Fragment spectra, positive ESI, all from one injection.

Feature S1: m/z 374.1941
> 50 %: 119.049 [C8H7O+]; 237.110 [C13H17O4+]. 10–50 %: 165.124; 238.115; 255.231; 256.241; 351.050. ≤ 10 %: 101.057; 225.124; 326.008.
Ion formula probably C21H28NO5+. This ion alone may not settle the call. Retention time: 5.5 min.

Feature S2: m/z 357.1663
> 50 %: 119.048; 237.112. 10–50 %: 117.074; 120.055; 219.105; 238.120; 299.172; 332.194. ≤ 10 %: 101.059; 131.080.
Ion formula probably C21H25O5+. This scan alone may not settle the call. Much of the strong signal is not assigned to this ion. Retention time: 5.5 min.

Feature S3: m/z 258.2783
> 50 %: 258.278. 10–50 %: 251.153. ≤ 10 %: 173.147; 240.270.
Ion formula probably C16H36NO+. Retention time: 5.6 min.

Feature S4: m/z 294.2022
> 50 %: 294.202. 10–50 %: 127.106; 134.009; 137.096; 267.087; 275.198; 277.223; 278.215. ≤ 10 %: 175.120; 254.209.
Ion formula probably C15H29NNaO3+. This ion alone may not settle the call. Retention time: 5.7 min.

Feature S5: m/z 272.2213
> 50 %: 90.054 [C3H8NO2+]; 272.224 [C15H30NO3+ precursor]. 10–50 %: 183.175 [C12H23O+ (C3H7NO2 lost)]. ≤ 10 %: 165.162; 199.149; 254.211 [C15H28NO2+ (H2O lost)].
Ion C15H30NO3+, likely [M+H]+ of C15H29NO3; structure open. Likely class: Carboxylic acids and derivatives. This scan alone may not settle the call. Retention time: 5.7 min.
Ranked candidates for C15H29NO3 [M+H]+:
- N-Dodecanoyl-N-methylglycine, CCCCCCCCCCCC(=O)N(C)CC(=O)O: 30%
- 2-(dodecanoylamino)propanoic acid, CCCCCCCCCCCC(=O)NC(C)C(=O)O: 5%
- other: 65%

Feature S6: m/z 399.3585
> 50 %: 296.296 [C19H38NO+]. 10–50 %: 297.299; 399.359 [C23H47N2O3+ precursor].
[M+H]+ of C23H46N2O3; probably pendecamaine, CCCCCCCCCCCCCCCC(=O)NCCC[N+](C)(C)CC(=O)[O-] or a near isomer. Retention time: 5.8 min.
Ranked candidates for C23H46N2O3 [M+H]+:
- pendecamaine, CCCCCCCCCCCCCCCC(=O)NCCC[N+](C)(C)CC(=O)[O-]: 80%
- other: 20%

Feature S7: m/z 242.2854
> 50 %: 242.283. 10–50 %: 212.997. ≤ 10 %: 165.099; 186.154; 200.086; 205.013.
Ion formula probably C16H36N+. Retention time: 5.9 min.

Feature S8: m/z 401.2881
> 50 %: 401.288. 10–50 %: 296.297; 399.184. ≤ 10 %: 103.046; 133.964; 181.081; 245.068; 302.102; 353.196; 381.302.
Ion formula probably C20H42NaO6+. This ion alone may not settle the call. Retention time: 5.9 min.

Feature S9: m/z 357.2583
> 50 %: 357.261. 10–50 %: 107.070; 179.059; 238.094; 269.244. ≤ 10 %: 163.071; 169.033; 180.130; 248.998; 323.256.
Ion formula probably C18H38NaO5+. This ion alone may not settle the call. Retention time: 5.9 min.

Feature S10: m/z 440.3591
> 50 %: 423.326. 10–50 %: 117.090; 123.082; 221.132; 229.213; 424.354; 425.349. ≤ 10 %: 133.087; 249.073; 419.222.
Ion formula C22H50NO7+; adduct and structure open. This scan alone may not settle the call. Retention time: 5.9 min.

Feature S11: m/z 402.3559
> 50 %: 283.263 [C18H35O2+]; 402.356 [C23H48NO4+ precursor]. 10–50 %: 284.266. ≤ 10 %: 123.043 [C7H7O2+]; 151.096 [C6H15O4+]; 213.115; 234.157; 247.090; 285.273; 349.204.
Ion formula probably C23H48NO4+. This scan alone may not settle the call. Retention time: 6.0 min.

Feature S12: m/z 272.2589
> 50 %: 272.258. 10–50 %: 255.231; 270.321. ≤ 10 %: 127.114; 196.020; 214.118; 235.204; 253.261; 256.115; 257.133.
Ion formula C16H34NO2+; adduct and structure open. Retention time: 6.1 min.

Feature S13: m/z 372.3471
> 50 %: 283.264 [C18H35O2+ (C4H11NO lost)]; 372.345 [C22H46NO3+ precursor]. 10–50 %: 284.267. ≤ 10 %: 285.271.
Ion formula C22H46NO3+; adduct and structure open. This scan alone may not settle the call. Retention time: 6.1 min.

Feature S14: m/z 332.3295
> 50 %: 332.331 [C23H42N+ precursor]. 10–50 %: 240.268 [C16H34N+ (C7H8 lost)]. ≤ 10 %: 91.053 [C7H7+]; 189.064; 211.144; 212.133; 241.270; 277.995; 297.244; 313.334.
Tentatively Benzyl-dimethyl-tetradecylammonium, CCCCCCCCCCCCCC[N+](C)(C)Cc1ccccc1 or a related isomer (C23H42N, [M]+). This scan alone may not settle the call. Retention time: 6.2 min.
Ranked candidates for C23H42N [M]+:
- Benzyl-dimethyl-tetradecylammonium, CCCCCCCCCCCCCC[N+](C)(C)Cc1ccccc1: 58%
- benzyl-dodecyl-diethylazanium, CCCCCCCCCCCC[N+](CC)(CC)Cc1ccccc1: 3%
- other: 39%

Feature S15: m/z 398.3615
> 50 %: 309.276 [C20H37O2+ (C4H11NO lost)]; 398.362 [C24H48NO3+ precursor]. 10–50 %: 310.281. ≤ 10 %: 253.129; 278.159; 296.295 [C19H38NO+]; 308.209; 382.316.
Ion formula C24H48NO3+; adduct and structure open. This scan alone may not settle the call. Retention time: 6.2 min.

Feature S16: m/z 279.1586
> 50 %: 149.023 [C8H5O3+]. 10–50 %: 109.101 [C8H13+]; 150.027; 205.084 [C12H13O3+ (C4H10O lost)]. ≤ 10 %: 125.021; 151.029; 167.027; 173.129; 206.091; 245.221.
Ion C16H23O4+, likely [M+H]+ of C16H22O4; structure open. Likely class: Benzene and substituted derivatives. This scan alone may not settle the call. Retention time: 6.3 min.
Ranked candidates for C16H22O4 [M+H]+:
- Dibutyl phthalate, CCCCOC(=O)c1ccccc1C(=O)OCCCC: 23%
- Diisobutyl phthalate, CC(C)COC(=O)c1ccccc1C(=O)OCC(C)C: 4%
- Butyl isobutyl phthalate, CCCCOC(=O)c1ccccc1C(=O)OCC(C)C: 4%
- Octyl hydrogen phthalate, CCCCCCCCOC(=O)c1ccccc1C(=O)O: 4%
- other: 65%

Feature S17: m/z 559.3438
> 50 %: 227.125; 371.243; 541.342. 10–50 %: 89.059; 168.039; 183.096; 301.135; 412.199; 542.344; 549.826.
Ion formula probably C29H51O10+. This scan alone may not settle the call. Much of the strong signal is not assigned to this ion. Retention time: 6.3 min.

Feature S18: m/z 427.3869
> 50 %: 324.325 [C21H42NO+]. 10–50 %: 325.329; 427.388 [C25H51N2O3+ precursor].
Tentatively carboxymethyl-dimethyl-[3-(octadecanoylamino)propyl]azanium, CCCCCCCCCCCCCCCCCC(=O)NCCC[N+](C)(C)CC(=O)[O-] or a related isomer (C25H50N2O3, [M+H]+). Retention time: 6.4 min.
Ranked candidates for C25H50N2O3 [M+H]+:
- carboxymethyl-dimethyl-[3-(octadecanoylamino)propyl]azanium, CCCCCCCCCCCCCCCCCC(=O)NCCC[N+](C)(C)CC(=O)[O-]: 69%
- CC(C)CCCCCCCCCCCCCCC(=O)NCCC[N+](C)(C)CC(=O)[O-]: 6%
- other: 25%

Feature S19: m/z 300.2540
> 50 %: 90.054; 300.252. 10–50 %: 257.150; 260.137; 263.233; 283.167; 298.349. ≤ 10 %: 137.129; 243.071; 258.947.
Ion formula probably C17H34NO3+. Retention time: 6.4 min.

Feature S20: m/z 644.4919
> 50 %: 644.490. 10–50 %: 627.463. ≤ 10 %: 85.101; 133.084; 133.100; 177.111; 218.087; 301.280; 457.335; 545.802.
Ion formula probably C32H70NO11+. This scan alone may not settle the call. Retention time: 6.5 min.

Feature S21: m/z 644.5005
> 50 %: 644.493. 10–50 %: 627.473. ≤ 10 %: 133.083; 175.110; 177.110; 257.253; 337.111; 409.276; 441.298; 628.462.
Mass differences fit NH3 to 627.473. Formula: undetermined. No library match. Retention time: 6.5 min.

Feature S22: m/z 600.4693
> 50 %: 600.467 [C30H66NO10+ precursor]. 10–50 %: 133.088; 177.113 [C8H17O4+]; 583.441 [C30H63O10+ (NH3 lost)]; 585.442. ≤ 10 %: 257.094; 257.244; 301.273 [C18H37O3+]; 311.237 [C22H31O+]; 322.238 [C19H32NO3+].
Ion formula probably C30H66NO10+. Retention time: 6.6 min.

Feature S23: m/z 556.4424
> 50 %: 556.443 [C28H62NO9+ precursor]. 10–50 %: 133.086 [C6H13O3+]; 213.221 [C14H29O+]; 539.411 [C28H59O9+ (NH3 lost)]. ≤ 10 %: 89.061; 94.063; 184.060 [C8H10NO4+]; 199.094; 221.139 [C10H21O5+]; 327.209.
Ion formula probably C28H62NO9+. Retention time: 6.6 min.

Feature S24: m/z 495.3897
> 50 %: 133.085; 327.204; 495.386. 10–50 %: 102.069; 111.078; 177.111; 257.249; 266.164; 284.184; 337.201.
Ion C26H55O8+, likely [M+H]+ of C26H54O8; structure open. Retention time: 6.6 min.

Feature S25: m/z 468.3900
> 50 %: 451.362 [C24H51O7+ (NH3 lost)]. 10–50 %: 89.062; 133.087; 177.114; 283.176 [C12H27O7+]; 452.369; 468.390 [C24H54NO7+ precursor]. ≤ 10 %: 111.122; 237.093; 301.292.
Ion C24H54NO7+, likely [M+NH4]+ of C24H50O7; structure open. This scan alone may not settle the call. Retention time: 6.6 min.
Ranked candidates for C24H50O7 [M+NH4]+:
- Hexaethylene glycol monododecyl ether, CCCCCCCCCCCCOCCOCCOCCOCCOCCOCCO: 24%
- other: 76%

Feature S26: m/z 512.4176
> 50 %: 495.387 [C26H55O8+ (NH3 lost)]; 512.415 [C26H58NO8+ precursor]. 10–50 %: 89.061 [C4H9O2+]; 133.086 [C6H13O3+]; 177.110; 213.217. ≤ 10 %: 97.106; 113.131; 367.267 [C18H39O7+]; 393.213.
Tentatively Dodecylheptaglycol, CCCCCCCCCCCCOCCOCCOCCOCCOCCOCCOCCO or a related isomer (C26H54O8, [M+NH4]+). This scan alone may not settle the call. Retention time: 6.6 min.
Ranked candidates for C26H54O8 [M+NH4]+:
- Dodecylheptaglycol, CCCCCCCCCCCCOCCOCCOCCOCCOCCOCCOCCO: 61%
- other: 39%

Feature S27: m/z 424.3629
> 50 %: 407.337 [C22H47O6+ (NH3 lost)]. 10–50 %: 89.059; 133.088; 177.112; 239.149 [C10H23O6+]; 325.269; 408.340. ≤ 10 %: 326.276; 345.302 [C20H41O4+ (C2H9NO2 lost)]; 409.340.
[M+NH4]+ of C22H46O6; probably Laureth-5, CCCCCCCCCCCCOCCOCCOCCOCCOCCO or a near isomer. Retention time: 6.6 min.
Ranked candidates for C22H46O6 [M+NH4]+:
- Laureth-5, CCCCCCCCCCCCOCCOCCOCCOCCOCCO: 79%
- other: 21%

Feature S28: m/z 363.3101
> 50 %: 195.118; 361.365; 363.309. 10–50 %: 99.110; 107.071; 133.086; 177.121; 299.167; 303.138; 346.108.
Ion formula probably C20H43O5+. Retention time: 6.6 min.

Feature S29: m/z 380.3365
> 50 %: 363.310 [C20H43O5+ (NH3 lost)]. 10–50 %: 113.134 [C8H17+]; 364.307 [C19H42NO5+ (CH4 lost)]. ≤ 10 %: 89.059; 107.071 [C4H11O3+]; 177.114; 195.123 [C8H19O5+]; 235.047; 303.290 [C18H39O3+ (C2H7NO2 lost)]; 340.223.
Ion formula probably C20H46NO5+. Retention time: 6.6 min.

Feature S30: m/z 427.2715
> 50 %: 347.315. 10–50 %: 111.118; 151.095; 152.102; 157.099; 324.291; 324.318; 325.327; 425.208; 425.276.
Ion formula C20H43O7S+; adduct and structure open. This scan alone may not settle the call. Retention time: 6.7 min.

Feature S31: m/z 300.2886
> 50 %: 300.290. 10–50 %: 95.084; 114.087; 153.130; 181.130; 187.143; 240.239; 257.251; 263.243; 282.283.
Ion C18H38NO2+, likely [M+H]+ of C18H37NO2; structure open. Much of the strong signal is not assigned to this ion. Retention time: 6.7 min.

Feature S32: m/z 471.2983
> 50 %: 391.342 [C22H47O5+ (SO3 lost)]. 10–50 %: 133.088; 177.112 [C8H17O4+]; 195.124 [C8H19O5+]; 392.341. ≤ 10 %: 143.003; 151.105; 373.289; 433.198; 441.153.
Ion formula probably C22H47O8S+. This scan alone may not settle the call. Retention time: 6.8 min.
Ranked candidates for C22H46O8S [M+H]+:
- CCCCCCCCCCCCCCOCCOCCOCCOCCOS(=O)(=O)O: 27%
- CCCCCCCCCCCCOCCOCCOCCOCC(CC)OS(=O)(=O)O: 9%
- CCCCCCCCCCOCCCOCCCOCCCOCCCOS(=O)(=O)O: 4%
- other: 60%

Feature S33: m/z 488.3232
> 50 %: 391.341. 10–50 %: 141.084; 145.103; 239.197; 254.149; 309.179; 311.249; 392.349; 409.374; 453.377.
Ion formula probably C22H50NO8S+. This scan alone may not settle the call. Retention time: 6.8 min.

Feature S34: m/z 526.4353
> 50 %: 327.202 [C14H31O8+]. 10–50 %: 103.042; 133.084; 328.206; 509.406 [C27H57O8+ (NH3 lost)]; 526.431 [C27H60NO8+ precursor]. ≤ 10 %: 177.121; 283.170; 284.275; 309.186.
Ion formula probably C27H60NO8+. This scan alone may not settle the call. Retention time: 6.8 min.
Ranked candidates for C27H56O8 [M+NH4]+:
- CCCCCCCCCCCCCOCCOCCOCCOCCOCCOCCOCCO: 14%
- CC(C)CCCCCCCCCCOCCOCCOCCOCCOCCOCCOCCO: 10%
- other: 76%

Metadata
Organism: Homo sapiens
Instrument: maXis
Preparation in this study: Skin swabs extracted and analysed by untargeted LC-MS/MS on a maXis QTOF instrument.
Material: skin swab
Clinical group: healthy
Title: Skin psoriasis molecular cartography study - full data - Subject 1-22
